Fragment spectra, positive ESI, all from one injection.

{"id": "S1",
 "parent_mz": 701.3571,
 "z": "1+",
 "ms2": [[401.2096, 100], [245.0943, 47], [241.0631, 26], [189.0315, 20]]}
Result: Best ion formula, uncertain: C35H59O10P2+. tR 512 s.
Peak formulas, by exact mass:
401.2096 C20H34O6P+
245.0943 C11H18O4P+
241.0631 C11H14O4P+
189.0315 C7H10O4P+

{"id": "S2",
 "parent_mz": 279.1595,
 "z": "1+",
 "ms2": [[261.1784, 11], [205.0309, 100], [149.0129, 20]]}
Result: Composition C16H23O4+; not identified further. A better scan would help confirm this. Some main peaks are unassigned, so the spectrum may be mixed. tR 582 s.

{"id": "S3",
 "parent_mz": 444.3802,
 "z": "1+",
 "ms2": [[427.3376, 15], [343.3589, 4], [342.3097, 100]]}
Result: Best ion formula, uncertain: C24H50N3O4+. A better scan would help confirm this. tR 580 s.

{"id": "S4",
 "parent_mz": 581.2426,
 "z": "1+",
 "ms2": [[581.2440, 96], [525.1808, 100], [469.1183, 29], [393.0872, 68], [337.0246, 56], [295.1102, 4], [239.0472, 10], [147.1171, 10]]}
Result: Losses from the precursor: C4H8 to 525.1808. Low-mass fragments fit 147.1171 C11H15+. Ranked ion formulas (unconfirmed): C23H42NaO15+ (score 0.40, explains 97%); C29H43O8P2+ (score 0.09, explains 100%). tR 477 s.

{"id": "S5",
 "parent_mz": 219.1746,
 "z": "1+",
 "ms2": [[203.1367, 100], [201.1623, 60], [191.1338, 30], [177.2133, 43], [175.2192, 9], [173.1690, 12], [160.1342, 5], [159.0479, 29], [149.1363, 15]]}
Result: Best ion formula, uncertain: C15H23O+. A better scan would help confirm this. tR 545 s.

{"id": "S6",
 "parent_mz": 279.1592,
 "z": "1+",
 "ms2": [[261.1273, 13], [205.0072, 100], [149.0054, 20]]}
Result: Composition C16H23O4+; not identified further. A better scan would help confirm this. Some main peaks are unassigned, so the spectrum may be mixed. tR 534 s.

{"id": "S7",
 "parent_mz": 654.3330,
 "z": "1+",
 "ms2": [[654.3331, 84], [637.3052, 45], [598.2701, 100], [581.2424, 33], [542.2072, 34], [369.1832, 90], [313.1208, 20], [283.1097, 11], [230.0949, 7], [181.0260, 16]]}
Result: Best ion formula, uncertain: C33H54NO8P2+. A better scan would help confirm this. tR 485 s.
Peak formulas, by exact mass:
654.3331 C33H54NO8P2+ (precursor)
637.3052 C33H51O8P2+ loss of NH3
598.2701 C29H46NO8P2+ loss of C4H8
581.2424 C29H43O8P2+ loss of C4H11N
542.2072 C25H38NO8P2+
369.1832 C19H30O5P+
313.1208 C15H22O5P+
283.1097 C14H20O4P+
230.0949 C10H17NO3P+
181.0260 C5H10O5P+

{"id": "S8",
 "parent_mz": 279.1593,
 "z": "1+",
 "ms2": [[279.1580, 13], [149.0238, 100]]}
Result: [M+H]+ of C16H22O4; a weak lead is Dibutyl phthalate, CCCCOC(=O)c1ccccc1C(=O)OCCCC or something close to it. Likely class: Benzene and substituted derivatives. tR 560 s.
Structure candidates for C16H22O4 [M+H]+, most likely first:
Dibutyl phthalate, CCCCOC(=O)c1ccccc1C(=O)OCCCC, p=0.52
Diisobutyl phthalate, CC(C)COC(=O)c1ccccc1C(=O)OCC(C)C, p=0.07
MEHP, CCCCC(CC)COC(=O)c1ccccc1C(=O)O, p=0.05
other, p=0.36
Peak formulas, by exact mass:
279.1580 C16H23O4+ (precursor)
149.0238 C8H5O3+

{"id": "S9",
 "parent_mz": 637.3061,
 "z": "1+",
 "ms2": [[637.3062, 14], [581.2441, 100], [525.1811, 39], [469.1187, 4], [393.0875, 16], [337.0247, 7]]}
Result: Losses from the precursor: C4H8 to 581.2441. Ranked ion formulas (unconfirmed): C29H49O15+ (score 0.45, explains 92%); C33H51O8P2+ (score 0.33, explains 100%). tR 502 s.

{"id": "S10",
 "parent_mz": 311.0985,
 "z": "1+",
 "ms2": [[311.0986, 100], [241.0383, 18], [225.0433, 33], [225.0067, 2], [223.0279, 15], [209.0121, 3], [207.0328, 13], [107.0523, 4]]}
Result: Likely siloxane background ion. tR 494 s.

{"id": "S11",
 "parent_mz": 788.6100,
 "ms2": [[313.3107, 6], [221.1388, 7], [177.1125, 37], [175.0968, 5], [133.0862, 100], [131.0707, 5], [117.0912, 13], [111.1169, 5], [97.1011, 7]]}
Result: [M+NH4]+ of C40H82O13; a weak lead is CCCCCCCCCCCCCCCCOCCOCCOCCOCCOCCOCCOCCOCCOCCOCCOCCOCCO or something close to it. Likely class: Organooxygen compounds. tR 574 s.
Structure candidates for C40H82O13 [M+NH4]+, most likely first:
CCCCCCCCCCCCCCCCOCCOCCOCCOCCOCCOCCOCCOCCOCCOCCOCCOCCO, p=0.58
CCCCCCCCC(CCCCCC)COCCOCCOCCOCCOCCOCCOCCOCCOCCOCCOCCOCCO, p=0.04
other, p=0.38
Peak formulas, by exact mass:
313.3107 C20H41O2+
221.1388 C10H21O5+
177.1125 C8H17O4+
175.0968 C8H15O4+
133.0862 C6H13O3+
131.0707 C6H11O3+
117.0912 C6H13O2+
111.1169 C8H15+
97.1011 C7H13+

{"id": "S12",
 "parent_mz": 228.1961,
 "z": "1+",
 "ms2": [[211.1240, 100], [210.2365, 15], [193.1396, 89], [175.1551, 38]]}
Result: Best ion formula, uncertain: C13H26NO2+. A better scan would help confirm this. Some main peaks are unassigned, so the spectrum may be mixed. tR 581 s.

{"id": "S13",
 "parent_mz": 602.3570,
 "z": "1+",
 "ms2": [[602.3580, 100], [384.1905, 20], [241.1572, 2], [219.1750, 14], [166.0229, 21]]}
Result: [M+Na]+ of C34H49N3O5, probably Cn1c(=O)n(Cc2cc(C(C)(C)C)c(O)c(C(C)(C)C)c2)c(=O)n(Cc2cc(C(C)(C)C)c(O)c(C(C)(C)C)c2)c1=O. Likely class: Benzene and substituted derivatives. tR 549 s.
Structure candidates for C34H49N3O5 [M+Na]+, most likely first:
Cn1c(=O)n(Cc2cc(C(C)(C)C)c(O)c(C(C)(C)C)c2)c(=O)n(Cc2cc(C(C)(C)C)c(O)c(C(C)(C)C)c2)c1=O, p=0.77
other, p=0.23
Peak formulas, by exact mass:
602.3580 C34H49N3NaO5+ (precursor)
384.1905 C19H27N3NaO4+
241.1572 C15H22NaO+
219.1750 C15H23O+ (piece *Cc1cc(C(C)(C)C)c(O)c(C(C)(C)C)c1)
166.0229 C4H5N3NaO3+

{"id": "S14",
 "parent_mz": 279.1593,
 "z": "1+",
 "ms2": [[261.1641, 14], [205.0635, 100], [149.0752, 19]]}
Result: Composition C16H23O4+; not identified further. A better scan would help confirm this. Some main peaks are unassigned, so the spectrum may be mixed. tR 483 s.

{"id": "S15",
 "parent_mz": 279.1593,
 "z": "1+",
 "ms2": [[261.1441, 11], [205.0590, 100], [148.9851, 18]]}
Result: Best ion formula, uncertain: C16H23O4+. Some main peaks are unassigned, so the spectrum may be mixed. tR 512 s.

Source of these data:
Organism: Homo sapiens
MS platform: LTQ Velos ETD
Clinical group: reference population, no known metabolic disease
Method: LC-MS/MS lipidomics, positive mode
Material: cerebrospinal fluid
Dataset: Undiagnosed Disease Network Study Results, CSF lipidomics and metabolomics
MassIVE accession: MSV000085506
